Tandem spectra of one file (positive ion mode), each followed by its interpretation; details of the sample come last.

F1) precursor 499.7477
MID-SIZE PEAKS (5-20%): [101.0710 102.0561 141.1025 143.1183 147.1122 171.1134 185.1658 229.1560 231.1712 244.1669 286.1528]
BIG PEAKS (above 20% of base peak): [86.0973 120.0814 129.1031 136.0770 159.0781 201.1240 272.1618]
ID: Fragments with one fitting formula: 136.0770 C8H10NO+, 102.0561 C4H8NO2+, 101.0710 C4H9N2O+, 86.0973 C5H12N+. Commonly read as 136.0770 (tyrosine immonium), 86.0973 (leucine or isoleucine immonium), though other structures fit. Retention 4.1 min.

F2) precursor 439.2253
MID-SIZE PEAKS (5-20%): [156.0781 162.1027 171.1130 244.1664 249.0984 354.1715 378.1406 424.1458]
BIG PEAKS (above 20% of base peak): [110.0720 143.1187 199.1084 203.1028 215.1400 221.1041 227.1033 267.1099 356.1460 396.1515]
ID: Fragments with one fitting formula: 162.1027 C9H12N3+. Retention 3.3 min.

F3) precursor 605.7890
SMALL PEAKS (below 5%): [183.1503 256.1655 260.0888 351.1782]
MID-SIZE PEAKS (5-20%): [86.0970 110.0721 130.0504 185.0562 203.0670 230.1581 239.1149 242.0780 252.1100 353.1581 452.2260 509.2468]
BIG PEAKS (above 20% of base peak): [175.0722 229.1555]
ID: Fragments with one fitting formula: 130.0504 C5H8NO3+, 86.0970 C5H12N+. Retention 3.7 min.

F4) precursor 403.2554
MID-SIZE PEAKS (5-20%): [84.0448 [C4H6NO+] 102.0561 [C4H8NO2+] 116.0703 [C5H10NO2+] 159.0922 [C10H11N2+] 173.0924 [C7H13N2O3+] 173.1284 [C8H17N2O2+]]
BIG PEAKS (above 20% of base peak): [84.0807 [C5H10N+] 86.0971 [C5H12N+] 110.0715 [C5H8N3+] 120.0807 129.1027 130.0496 [C5H8NO3+] 136.0759 [C8H10NO+] 143.1188 [C7H15N2O+] 171.1138 [C8H15N2O2+] 188.0703 201.1242 [C9H17N2O3+] 263.1395]
ID: Likely formula C18H34N4O6 ([M+H]+, ion C18H35N4O6+). (p = 0.73). Retention 3.6 min.

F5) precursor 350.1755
SMALL PEAKS (below 5%): [84.0450 [C4H6NO+] 133.0318 [C5H9O2S+] 136.0759 [C8H10NO+]]
MID-SIZE PEAKS (5-20%): [87.0554 [C3H7N2O+] 110.0714 [C5H8N3+] 120.0814 128.1077 [C7H14NO+] 129.1030 174.1318]
BIG PEAKS (above 20% of base peak): [86.0973 [C5H12N+] 173.1292 [C8H17N2O2+]]
ID: Likely formula C14H27N3O5S ([M+H]+, ion C14H28N3O5S+). (p = 0.99). Retention 3.5 min.
Chance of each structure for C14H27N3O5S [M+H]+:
- Ser-Leu-Met, CSCCC(NC(=O)C(CC(C)C)NC(=O)C(N)CO)C(=O)O, p=0.06
- Ser-Ile-Met, CCC(C)C(NC(=O)C(N)CO)C(=O)NC(CCSC)C(=O)O, p=0.05
- not listed, p=0.89

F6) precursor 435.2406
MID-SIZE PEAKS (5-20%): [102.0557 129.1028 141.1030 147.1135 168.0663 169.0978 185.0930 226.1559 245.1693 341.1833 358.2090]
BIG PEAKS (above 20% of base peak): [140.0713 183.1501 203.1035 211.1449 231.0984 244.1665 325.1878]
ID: Probably not a sample metabolite as such: magnesium adduct ion, MgC15H38N3O8Na+. (p = 0.59). Retention 3.2 min.

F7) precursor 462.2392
BIG PEAKS (above 20% of base peak): [86.0970 [C5H12N+] 104.0536 110.0719 [C5H8N3+] 120.0817 129.1031 136.0758 [C8H10NO+] 157.0982 [C7H13N2O2+] 158.0997 159.0779 [C6H11N2O3+] 173.1282 187.1084 [C8H15N2O3+] 187.1450 [C9H19N2O2+] 201.1244 [C9H17N2O3+] 203.1223 215.1391 [C10H19N2O3+] 217.1197 [C9H17N2O4+] 226.1560 [C11H20N3O2+] 244.1663 [C11H22N3O3+]]
ID: Ion formula probably C22H32N5O6+. This scan alone may not settle the call. (p = 0.51). Retention 3.6 min.

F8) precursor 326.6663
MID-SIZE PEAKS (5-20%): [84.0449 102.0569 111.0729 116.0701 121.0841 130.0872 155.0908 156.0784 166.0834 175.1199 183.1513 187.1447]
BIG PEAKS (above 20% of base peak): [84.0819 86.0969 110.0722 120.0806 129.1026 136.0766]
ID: Fragments with one fitting formula: 116.0701 C5H10NO2+, 86.0969 C5H12N+, 84.0819 C5H10N+, 84.0449 C4H6NO+. Commonly read as 86.0969 (leucine or isoleucine immonium), 84.0819 (lysine or pipecolate immonium), though other structures fit. Retention 3.3 min.

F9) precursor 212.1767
MID-SIZE PEAKS (5-20%): [109.1010 [C8H13+] 126.1278 [C8H16N+ loss of C3H6N2O] 153.1468 171.1580 212.1763 [C11H22N3O+ (precursor)]]
BIG PEAKS (above 20% of base peak): [152.1441 [C10H18N+ loss of CH4N2O] 170.1549 [C10H20NO+ loss of CH2N2]]
ID: Likely formula C11H21N3O ([M+H]+, ion C11H22N3O+). (p = 0.76). Retention 4.2 min.
Chance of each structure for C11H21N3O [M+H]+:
- 6-epi-monanchorin, CCCCCC1OC2CCC1NC(=N)N2, p=0.41
- 5-pentyl-9-oxa-2,4-diazabicyclo[4.2.1]non-2-en-3-amine, CCCCCC1N=C(N)NC2CCC1O2, p=0.13
- not listed, p=0.46

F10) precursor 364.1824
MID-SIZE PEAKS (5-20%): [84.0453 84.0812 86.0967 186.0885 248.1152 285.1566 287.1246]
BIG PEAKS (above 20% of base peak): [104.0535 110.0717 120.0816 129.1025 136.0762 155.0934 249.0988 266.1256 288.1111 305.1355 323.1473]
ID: Fragments with one fitting formula: 86.0967 C5H12N+, 84.0812 C5H10N+, 84.0453 C4H6NO+. Commonly read as 84.0812 (lysine or pipecolate immonium), though other structures fit. Retention 3.3 min.

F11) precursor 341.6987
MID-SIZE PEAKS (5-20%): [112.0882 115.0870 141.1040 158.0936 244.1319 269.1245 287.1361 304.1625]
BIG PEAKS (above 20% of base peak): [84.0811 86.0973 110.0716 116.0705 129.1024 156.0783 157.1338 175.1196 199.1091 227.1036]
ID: Fragments with one fitting formula: 116.0705 C5H10NO2+, 115.0870 C5H11N2O+, 86.0973 C5H12N+, 84.0811 C5H10N+. Commonly read as 86.0973 (leucine or isoleucine immonium), 84.0811 (lysine or pipecolate immonium), though other structures fit. Retention 3.2 min.

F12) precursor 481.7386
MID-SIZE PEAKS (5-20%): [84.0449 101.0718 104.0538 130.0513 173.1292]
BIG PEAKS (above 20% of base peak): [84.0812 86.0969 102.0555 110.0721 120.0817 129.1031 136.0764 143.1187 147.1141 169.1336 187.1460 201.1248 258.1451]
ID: Fragments with one fitting formula: 130.0513 C5H8NO3+, 102.0555 C4H8NO2+, 101.0718 C4H9N2O+, 86.0969 C5H12N+, 84.0812 C5H10N+, 84.0449 C4H6NO+. Commonly read as 86.0969 (leucine or isoleucine immonium), 84.0812 (lysine or pipecolate immonium), 84.0449 (glutamate or glutamine fragment), though other structures fit. Retention 3.5 min.

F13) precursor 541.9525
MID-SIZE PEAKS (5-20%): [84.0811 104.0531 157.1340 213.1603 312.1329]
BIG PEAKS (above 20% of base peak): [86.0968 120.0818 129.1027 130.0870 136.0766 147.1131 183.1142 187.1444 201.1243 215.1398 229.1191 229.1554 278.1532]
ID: Fragments with one fitting formula: 147.1131 C6H15N2O2+, 86.0968 C5H12N+, 84.0811 C5H10N+. Commonly read as 86.0968 (leucine or isoleucine immonium), 84.0811 (lysine or pipecolate immonium), though other structures fit. Retention 4.2 min.

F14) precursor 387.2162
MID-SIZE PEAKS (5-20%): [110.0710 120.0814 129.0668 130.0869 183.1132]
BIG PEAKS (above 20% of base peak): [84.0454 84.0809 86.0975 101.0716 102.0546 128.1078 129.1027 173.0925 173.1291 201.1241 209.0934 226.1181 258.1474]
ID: Fragments with one fitting formula: 173.0925 C7H13N2O3+, 102.0546 C4H8NO2+, 101.0716 C4H9N2O+, 86.0975 C5H12N+, 84.0809 C5H10N+, 84.0454 C4H6NO+. Commonly read as 86.0975 (leucine or isoleucine immonium), 84.0809 (lysine or pipecolate immonium), 84.0454 (glutamate or glutamine fragment), though other structures fit. Retention 3.2 min.

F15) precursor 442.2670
MID-SIZE PEAKS (5-20%): [110.0711 [C5H8N3+] 116.0706 [C5H10NO2+] 141.1043 143.1184 [C7H15N2O+] 169.0983 [C8H13N2O2+] 182.0828 [C9H12NO3+] 187.1095 [C8H15N2O3+] 199.1819 [C11H23N2O+] 201.1230 230.1569]
BIG PEAKS (above 20% of base peak): [86.0972 [C5H12N+] 120.0816 129.1029 136.0762 [C8H10NO+] 177.1025 [C10H13N2O+] 186.1244 [C8H16N3O2+] 215.1394 [C10H19N2O3+] 229.1555 [C11H21N2O3+]]
ID: Likely formula C20H35N5O6 ([M+H]+, ion C20H36N5O6+). This scan alone may not settle the call. (p = 0.86). Retention 3.8 min.
Chance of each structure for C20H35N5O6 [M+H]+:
- CCC(C)C(NC(=O)C1CCCN1C(=O)C(NC(=O)C(N)CC(N)=O)C(C)C)C(=O)O (in silico), p=0.09
- CC(C)CC(NC(=O)C1CCCN1C(=O)C(NC(=O)C(N)CC(N)=O)C(C)C)C(=O)O (in silico), p=0.06
- not listed, p=0.85

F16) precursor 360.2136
MID-SIZE PEAKS (5-20%): [84.0828 110.0716 [C5H8N3+] 116.0719 [C5H10NO2+] 118.0869 [C5H12NO2+] 130.0868 [C6H12NO2+] 155.1182 [C8H15N2O+] 182.1303 [C9H16N3O+] 183.1144 [C9H15N2O2+] 216.1438]
BIG PEAKS (above 20% of base peak): [84.0453 [C4H6NO+] 86.0971 [C5H12N+] 102.0555 [C4H8NO2+] 120.0814 129.0667 [C5H9N2O2+] 129.1024 170.1182 [C9H16NO2+] 197.1294 [C10H17N2O2+] 215.1396 [C10H19N2O3+]]
ID: [M+H]+ of C16H29N3O6; a weak lead is Glu-Val-Leu, CC(C)CC(NC(=O)C(NC(=O)C(N)CCC(=O)O)C(C)C)C(=O)O or something close to it. (p = 0.51). Retention 3.5 min.
Chance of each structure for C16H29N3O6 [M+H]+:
- Glu-Val-Leu, CC(C)CC(NC(=O)C(NC(=O)C(N)CCC(=O)O)C(C)C)C(=O)O, p=0.11
- Glu-Leu-Val, CC(C)CC(NC(=O)C(N)CCC(=O)O)C(=O)NC(C(=O)O)C(C)C, p=0.09
- Glu-Val-Ile, CCC(C)C(NC(=O)C(NC(=O)C(N)CCC(=O)O)C(C)C)C(=O)O, p=0.04
- Glu-Ile-Val, CCC(C)C(NC(=O)C(N)CCC(=O)O)C(=O)NC(C(=O)O)C(C)C, p=0.04
- not listed, p=0.72

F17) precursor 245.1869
MID-SIZE PEAKS (5-20%): [84.0816 [C5H10N+] 103.0555 [C8H7+] 110.0742 112.0799 130.0658 [C9H8N+] 130.0867 [C6H12NO2+] 144.1028 [C7H14NO2+] 187.0994]
BIG PEAKS (above 20% of base peak): [85.0291 [C4H5O2+] 86.0972 [C5H12N+] 88.0218 120.0826 129.1032]
ID: [M+H]+ of C12H24N2O3; a weak lead is Leucylleucine, CC(C)CC(N)C(=O)NC(CC(C)C)C(=O)O or something close to it. This scan alone may not settle the call. (p = 0.63). Retention 3.4 min.
Chance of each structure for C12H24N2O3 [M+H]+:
- Leucylleucine, CC(C)CC(N)C(=O)NC(CC(C)C)C(=O)O, p=0.11
- Isoleucylisoleucine, CCC(C)C(N)C(=O)NC(C(=O)O)C(C)CC, p=0.05
- H-Leu-Ile-OH, CCC(C)C(NC(=O)C(N)CC(C)C)C(=O)O, p=0.05
- H-Ile-Leu-OH, CCC(C)C(N)C(=O)NC(CC(C)C)C(=O)O, p=0.03
- not listed, p=0.76

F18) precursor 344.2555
SMALL PEAKS (below 5%): [84.0817 [C5H10N+] 132.1008 187.1441 [C9H19N2O2+] 201.1242 [C9H17N2O3+]]
MID-SIZE PEAKS (5-20%): [87.1000 110.0713 [C5H8N3+] 120.0812 129.1015 136.0773 [C8H10NO+] 186.1691 199.1799 213.1586 231.1717 [C11H23N2O3+] 245.1866 [C12H25N2O3+ loss of C5H9NO] 314.1373]
BIG PEAKS (above 20% of base peak): [86.0971 [C5H12N+] 185.1656 [C10H21N2O+]]
ID: [M+H]+ of C17H33N3O4; a weak lead is Val-Leu-Ile, CCC(C)C(NC(=O)C(CC(C)C)NC(=O)C(N)C(C)C)C(=O)O or something close to it. (p = 0.50). Retention 4.0 min.

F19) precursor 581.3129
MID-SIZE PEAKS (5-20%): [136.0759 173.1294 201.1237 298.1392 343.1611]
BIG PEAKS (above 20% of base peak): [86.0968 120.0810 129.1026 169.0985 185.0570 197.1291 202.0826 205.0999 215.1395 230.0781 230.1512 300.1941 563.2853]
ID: Fragments with one fitting formula: 86.0968 C5H12N+. Commonly read as 86.0968 (leucine or isoleucine immonium), though other structures fit. Retention 3.8 min.

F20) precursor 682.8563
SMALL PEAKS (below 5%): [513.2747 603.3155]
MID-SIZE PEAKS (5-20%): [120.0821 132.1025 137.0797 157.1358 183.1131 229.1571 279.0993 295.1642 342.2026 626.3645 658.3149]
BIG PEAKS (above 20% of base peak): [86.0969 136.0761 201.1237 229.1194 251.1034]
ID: Fragments with one fitting formula: 86.0969 C5H12N+. Commonly read as 86.0969 (leucine or isoleucine immonium), though other structures fit. Retention 4.2 min.

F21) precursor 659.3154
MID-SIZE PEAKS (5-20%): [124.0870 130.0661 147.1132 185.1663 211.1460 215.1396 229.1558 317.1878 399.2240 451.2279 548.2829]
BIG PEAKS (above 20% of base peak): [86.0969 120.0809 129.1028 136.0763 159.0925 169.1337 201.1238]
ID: Fragments with one fitting formula: 159.0925 C10H11N2+, 147.1132 C6H15N2O2+, 130.0661 C9H8N+, 124.0870 C6H10N3+, 86.0969 C5H12N+. Commonly read as 159.0925 (tryptophan immonium), 130.0661 (indole methylene), 86.0969 (leucine or isoleucine immonium), though other structures fit. Retention 4.0 min.

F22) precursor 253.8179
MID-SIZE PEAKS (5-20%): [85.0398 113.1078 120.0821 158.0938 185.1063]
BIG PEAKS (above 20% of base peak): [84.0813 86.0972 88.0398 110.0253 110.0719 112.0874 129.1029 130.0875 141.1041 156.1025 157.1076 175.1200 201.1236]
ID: Composition C3BrCl2KNO+; not identified further. Some main peaks are unassigned, so the spectrum may be mixed. Retention 3.2 min.

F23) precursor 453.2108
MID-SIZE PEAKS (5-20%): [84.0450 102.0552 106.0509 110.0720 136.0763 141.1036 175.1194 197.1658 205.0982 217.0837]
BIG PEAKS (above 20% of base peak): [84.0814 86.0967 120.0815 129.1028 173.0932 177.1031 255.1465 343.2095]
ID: Fragments with one fitting formula: 141.1036 C7H13N2O+, 106.0509 C3H8NO3+, 102.0552 C4H8NO2+, 86.0967 C5H12N+, 84.0814 C5H10N+, 84.0450 C4H6NO+. Commonly read as 86.0967 (leucine or isoleucine immonium), 84.0814 (lysine or pipecolate immonium), 84.0450 (glutamate or glutamine fragment), though other structures fit. Retention 3.3 min.

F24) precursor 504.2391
MID-SIZE PEAKS (5-20%): [86.0970 [C5H12N+] 120.0808 129.1031 130.0650 [C9H8N+] 183.1124 [C9H15N2O2+] 185.0934 [C8H13N2O3+] 201.1248 [C9H17N2O3+] 224.1114 229.1184 [C10H17N2O4+] 287.1354 380.1467]
BIG PEAKS (above 20% of base peak): [136.0765 [C8H10NO+] 159.0925 [C10H11N2+] 173.1292 [C8H17N2O2+] 213.0874 [C9H13N2O4+] 223.1085 [C11H15N2O3+] 251.1034 [C12H15N2O4+] 289.1188 [C12H19NO7+•]]
ID: Ion formula probably C22H38N3O8S+. The call may need more than this one scan. (p = 0.51). Retention 3.9 min.

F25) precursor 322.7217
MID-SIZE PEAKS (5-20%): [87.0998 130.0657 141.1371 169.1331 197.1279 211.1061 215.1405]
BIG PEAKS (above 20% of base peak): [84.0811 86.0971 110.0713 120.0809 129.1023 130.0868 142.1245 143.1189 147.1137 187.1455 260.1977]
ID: Fragments with one fitting formula: 110.0713 C5H8N3+, 86.0971 C5H12N+, 84.0811 C5H10N+. Commonly read as 110.0713 (histidine immonium), 86.0971 (leucine or isoleucine immonium), 84.0811 (lysine or pipecolate immonium), though other structures fit. Retention 3.9 min.

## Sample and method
Sample origin: Kyphosus
MS platform: maXis
Sample metadata: extract: 50% MeOH/H2O; material: gut digesta; gut section: pyloric caeca; method: polar C18, ESI positive, DDA, maXis HD
Data set: Fishgut Samples from Kona June 2019
Keywords: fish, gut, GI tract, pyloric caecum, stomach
